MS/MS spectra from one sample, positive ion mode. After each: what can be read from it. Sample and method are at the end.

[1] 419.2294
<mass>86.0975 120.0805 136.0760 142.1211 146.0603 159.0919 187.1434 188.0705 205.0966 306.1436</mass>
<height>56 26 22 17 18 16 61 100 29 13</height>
<annotation>"C5H12N+" "C8H10N+" "C8H10NO+" "" "C9H8NO+" "C10H11N2+" "" "C11H10NO2+" "" ""</annotation>
Tentatively CCC(C)C(N)C(=O)NC(C(=O)NC(Cc1c[nH]c2ccccc12)C(=O)O)C(C)O or a related isomer (C21H30N4O5, [M+H]+). Retention time: 244 s.
Possible structures for C21H30N4O5 [M+H]+ (probability): CCC(C)C(N)C(=O)NC(C(=O)NC(Cc1c[nH]c2ccccc12)C(=O)O)C(C)O (34%); CCC(C)C(NC(=O)C(N)C(C)O)C(=O)NC(Cc1c[nH]c2ccccc12)C(=O)O (3%); something else (63%)

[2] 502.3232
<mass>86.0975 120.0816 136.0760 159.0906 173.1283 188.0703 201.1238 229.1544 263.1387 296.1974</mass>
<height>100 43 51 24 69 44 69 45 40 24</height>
<annotation>"C5H12N+" "C8H10N+" "C8H10NO+" "" "C8H17N2O2+" "C11H10NO2+" "C9H17N2O3+" "C11H21N2O3+" "" "C15H26N3O3+"</annotation>
Best ion formula, uncertain: C23H44N5O7+. Retention time: 253 s.

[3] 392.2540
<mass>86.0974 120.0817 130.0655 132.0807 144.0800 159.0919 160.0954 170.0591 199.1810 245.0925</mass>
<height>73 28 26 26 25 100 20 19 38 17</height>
<annotation>"C5H12N+" "C8H10N+" "C9H8N+" "C9H10N+" "" "C10H11N2+" "" "" "C11H23N2O+" ""</annotation>
Tentatively Leu-Leu-Phe, CC(C)CC(N)C(=O)NC(CC(C)C)C(=O)NC(Cc1ccccc1)C(=O)O or a related isomer (C21H33N3O4, [M+H]+). Retention time: 256 s.
Possible structures for C21H33N3O4 [M+H]+ (probability): Leu-Leu-Phe, CC(C)CC(N)C(=O)NC(CC(C)C)C(=O)NC(Cc1ccccc1)C(=O)O (10%); Leu-Ile-Phe, CCC(C)C(NC(=O)C(N)CC(C)C)C(=O)NC(Cc1ccccc1)C(=O)O (4%); something else (86%)

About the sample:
Species: Kyphosus hawaiiensis
Instrument: maXis
Preparation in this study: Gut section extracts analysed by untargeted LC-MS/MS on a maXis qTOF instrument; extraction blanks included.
Run details: material: hindgut; treatment: Sargassum diet; setting: farmed
Project: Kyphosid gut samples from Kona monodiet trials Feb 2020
Tags: fish, seaweed, digestion, metabolomics
MassIVE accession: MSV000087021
